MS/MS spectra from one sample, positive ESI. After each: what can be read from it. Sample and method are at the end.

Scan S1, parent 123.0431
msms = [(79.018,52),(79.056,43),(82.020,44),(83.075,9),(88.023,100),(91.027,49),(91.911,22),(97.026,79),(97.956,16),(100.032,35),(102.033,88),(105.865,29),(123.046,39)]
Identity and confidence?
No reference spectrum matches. No confident formula. Low-mass fragments fit 79.018 C5H3O+. Retention time: 81 s.

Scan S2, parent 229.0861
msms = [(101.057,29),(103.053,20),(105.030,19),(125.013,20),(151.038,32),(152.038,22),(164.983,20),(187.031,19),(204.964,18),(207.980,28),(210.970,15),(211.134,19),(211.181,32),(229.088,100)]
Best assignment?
Likely formula C14H12O3 ([M+H]+, ion C14H13O3+). Some main peaks are unassigned, so the spectrum may be mixed. Retention time: 228 s.

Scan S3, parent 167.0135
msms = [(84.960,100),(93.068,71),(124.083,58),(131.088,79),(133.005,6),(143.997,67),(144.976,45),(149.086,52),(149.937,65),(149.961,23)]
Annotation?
Probably not a sample metabolite as such: calcium adduct ion, CaC5H7N2O2+. This scan alone may not settle the call. Retention time: 132 s.

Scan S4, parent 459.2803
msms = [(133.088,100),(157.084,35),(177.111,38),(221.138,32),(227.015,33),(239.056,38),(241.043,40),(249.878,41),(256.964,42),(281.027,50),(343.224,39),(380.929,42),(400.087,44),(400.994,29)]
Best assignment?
Composition C20H43O11+; not identified further. This scan alone may not settle the call. Some main peaks are unassigned, so the spectrum may be mixed. Retention time: 167 s.

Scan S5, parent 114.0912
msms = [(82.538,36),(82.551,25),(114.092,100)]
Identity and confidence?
Best ion formula, uncertain: C6H12NO+. This scan alone may not settle the call. Retention time: 116 s.

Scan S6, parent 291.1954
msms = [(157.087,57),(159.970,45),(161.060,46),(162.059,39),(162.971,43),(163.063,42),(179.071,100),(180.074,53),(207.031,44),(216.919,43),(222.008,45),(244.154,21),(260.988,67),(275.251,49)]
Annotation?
Likely formula C18H26O3 ([M+H]+, ion C18H27O3+). Some main peaks are unassigned, so the spectrum may be mixed. Retention time: 112 s.

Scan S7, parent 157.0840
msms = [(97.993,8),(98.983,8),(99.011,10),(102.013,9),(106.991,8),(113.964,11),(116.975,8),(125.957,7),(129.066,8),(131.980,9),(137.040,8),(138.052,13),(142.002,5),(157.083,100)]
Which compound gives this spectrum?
Best ion formula, uncertain: C6H14NaO3+. This ion alone may not settle the call. Retention time: 187 s.

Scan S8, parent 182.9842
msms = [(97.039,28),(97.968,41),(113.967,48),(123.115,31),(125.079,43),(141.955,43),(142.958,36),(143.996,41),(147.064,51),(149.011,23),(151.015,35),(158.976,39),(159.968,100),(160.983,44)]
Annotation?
Reads as inorganic or metal-containing ion. This scan alone may not settle the call. Retention time: 164 s.

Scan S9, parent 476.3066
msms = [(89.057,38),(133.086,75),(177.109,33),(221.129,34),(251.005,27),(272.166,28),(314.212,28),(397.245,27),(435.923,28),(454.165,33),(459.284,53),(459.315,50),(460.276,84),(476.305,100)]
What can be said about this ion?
Best ion formula, uncertain: C20H46NO11+. Retention time: 166 s.

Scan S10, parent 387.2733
msms = [(144.073,13),(178.125,22),(205.095,16,"C9H14N2NaO2+ (C11H22N2 lost)"),(205.131,100,"C10H18N2NaO+ (C10H18N2O lost)"),(206.142,15),(220.063,12),(223.141,16,"C10H20N2NaO2+ (C10H16N2 lost)"),(240.885,15),(249.099,12),(259.190,11),(317.066,12),(329.180,17),(341.105,12),(351.076,12)]
Best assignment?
Composition C20H36N4NaO2+; not identified further. This scan alone may not settle the call. Retention time: 204 s.

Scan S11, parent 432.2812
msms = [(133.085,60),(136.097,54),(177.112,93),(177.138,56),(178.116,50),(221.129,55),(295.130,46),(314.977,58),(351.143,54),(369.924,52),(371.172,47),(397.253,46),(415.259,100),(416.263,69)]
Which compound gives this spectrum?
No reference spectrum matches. No confident formula. Low-mass fragments fit 136.097 C5H14NO3+. Retention time: 160 s.

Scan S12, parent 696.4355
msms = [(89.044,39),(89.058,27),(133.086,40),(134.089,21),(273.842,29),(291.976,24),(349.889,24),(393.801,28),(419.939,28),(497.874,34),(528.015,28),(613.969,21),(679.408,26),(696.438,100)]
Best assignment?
Best ion formula, uncertain: C30H66NO16+. This scan alone may not settle the call. Some main peaks are unassigned, so the spectrum may be mixed. Retention time: 190 s.

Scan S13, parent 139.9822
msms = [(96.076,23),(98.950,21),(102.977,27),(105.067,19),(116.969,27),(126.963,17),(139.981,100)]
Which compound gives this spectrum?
Reads as inorganic or metal-containing ion. This scan alone may not settle the call. Retention time: 119 s.

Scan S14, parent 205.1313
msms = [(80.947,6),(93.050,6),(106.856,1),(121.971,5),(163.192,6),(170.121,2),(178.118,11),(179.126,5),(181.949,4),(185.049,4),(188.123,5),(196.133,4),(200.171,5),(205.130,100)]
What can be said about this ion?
Best ion formula, uncertain: C10H18N2NaO+. This scan alone may not settle the call. Retention time: 205 s.

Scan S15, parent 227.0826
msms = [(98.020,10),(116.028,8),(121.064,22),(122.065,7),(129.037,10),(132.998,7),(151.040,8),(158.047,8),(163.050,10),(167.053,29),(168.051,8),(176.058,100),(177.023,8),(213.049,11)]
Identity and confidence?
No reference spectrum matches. Candidate ion formulas, none certain: C13H11N2O2+ (42% of fragment height). Retention time: 171 s.

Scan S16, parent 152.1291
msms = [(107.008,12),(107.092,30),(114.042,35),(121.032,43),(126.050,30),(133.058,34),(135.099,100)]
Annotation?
Best ion formula, uncertain: C6H18NO3+. This scan alone may not settle the call. Some main peaks are unassigned, so the spectrum may be mixed. Retention time: 124 s.

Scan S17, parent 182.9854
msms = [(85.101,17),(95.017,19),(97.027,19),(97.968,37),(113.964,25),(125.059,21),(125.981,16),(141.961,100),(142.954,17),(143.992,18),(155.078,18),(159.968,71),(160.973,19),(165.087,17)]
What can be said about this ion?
Reads as inorganic or metal-containing ion. This scan alone may not settle the call. Retention time: 129 s.

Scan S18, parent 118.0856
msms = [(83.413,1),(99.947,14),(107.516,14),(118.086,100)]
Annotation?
Best ion formula, uncertain: C5H12NO2+. This scan alone may not settle the call. Retention time: 225 s.

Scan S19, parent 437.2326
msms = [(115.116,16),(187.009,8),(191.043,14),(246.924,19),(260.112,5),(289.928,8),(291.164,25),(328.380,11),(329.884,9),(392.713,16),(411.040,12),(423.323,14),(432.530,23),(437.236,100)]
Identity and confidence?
Composition C18H38NaO10+; not identified further. This ion alone may not settle the call. Some main peaks are unassigned, so the spectrum may be mixed. Retention time: 158 s.

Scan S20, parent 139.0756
msms = [(77.034,10),(91.040,10),(91.055,10,"C7H7+ (CH4O2 lost)"),(93.071,18,"C7H9+ (CH2O2 lost)"),(95.048,32,"C6H7O+ (C2H4O lost)"),(98.019,11),(116.033,12),(117.068,9),(121.026,10),(121.064,100,"C8H9O+ (H2O lost)"),(122.068,14),(125.035,21),(137.050,10),(139.076,55,"C8H11O2+ precursor")]
What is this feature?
Likely formula C8H10O2 ([M+H]+, ion C8H11O2+). This scan alone may not settle the call. Retention time: 208 s.

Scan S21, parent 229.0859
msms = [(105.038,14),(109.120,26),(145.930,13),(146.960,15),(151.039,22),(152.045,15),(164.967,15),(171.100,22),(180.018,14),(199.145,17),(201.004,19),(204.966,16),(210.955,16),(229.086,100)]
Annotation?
Best ion formula, uncertain: C14H13O3+. This scan alone may not settle the call. Some main peaks are unassigned, so the spectrum may be mixed. Retention time: 92 s.

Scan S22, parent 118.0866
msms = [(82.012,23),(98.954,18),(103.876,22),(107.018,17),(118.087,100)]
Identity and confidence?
Best ion formula, uncertain: C5H12NO2+. Retention time: 153 s.

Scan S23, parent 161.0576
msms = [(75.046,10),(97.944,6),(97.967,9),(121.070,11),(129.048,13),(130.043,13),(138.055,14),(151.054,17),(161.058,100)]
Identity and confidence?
Composition C8H10NaO2+; not identified further. This ion alone may not settle the call. Retention time: 171 s.

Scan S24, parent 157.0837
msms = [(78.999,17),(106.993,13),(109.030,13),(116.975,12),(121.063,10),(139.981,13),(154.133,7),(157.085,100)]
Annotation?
Composition C6H14NaO3+; not identified further. This ion alone may not settle the call. Retention time: 157 s.

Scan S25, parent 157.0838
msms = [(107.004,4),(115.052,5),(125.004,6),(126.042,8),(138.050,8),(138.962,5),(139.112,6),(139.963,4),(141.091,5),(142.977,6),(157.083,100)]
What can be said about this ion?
Best ion formula, uncertain: C6H14NaO3+. This ion alone may not settle the call. Retention time: 120 s.

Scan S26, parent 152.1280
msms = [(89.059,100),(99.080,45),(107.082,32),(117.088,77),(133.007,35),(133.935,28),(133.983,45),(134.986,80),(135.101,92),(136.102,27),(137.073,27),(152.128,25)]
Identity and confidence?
Best ion formula, uncertain: C6H18NO3+. Retention time: 97 s.

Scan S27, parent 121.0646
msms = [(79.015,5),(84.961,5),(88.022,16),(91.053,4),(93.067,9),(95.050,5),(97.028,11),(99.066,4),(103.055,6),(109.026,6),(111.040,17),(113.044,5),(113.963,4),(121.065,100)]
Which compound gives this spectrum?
Best ion formula, uncertain: C8H9O+. Retention time: 186 s.

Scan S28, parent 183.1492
msms = [(97.969,9),(114.956,8),(131.016,10),(136.831,9),(141.958,37),(151.061,7),(156.037,12),(156.138,91,"C9H18NO+ (HCN lost)"),(157.060,10),(159.077,7),(159.968,10),(173.069,8),(178.863,11),(183.150,100,"C10H19N2O+ precursor")]
What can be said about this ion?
Likely formula C10H18N2O ([M+H]+, ion C10H19N2O+). This scan alone may not settle the call. Retention time: 201 s.

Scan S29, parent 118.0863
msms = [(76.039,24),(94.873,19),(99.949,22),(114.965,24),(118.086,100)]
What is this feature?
Best ion formula, uncertain: C5H12NO2+. Retention time: 96 s.

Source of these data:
Organism listed for the study: Homo sapiens
Mass spectrometer: maXis
Method: UPLC-Q-TOF maXis positive mode
Material: personal beauty product
Title: Personal Beauty products used during T0 and T7-T9
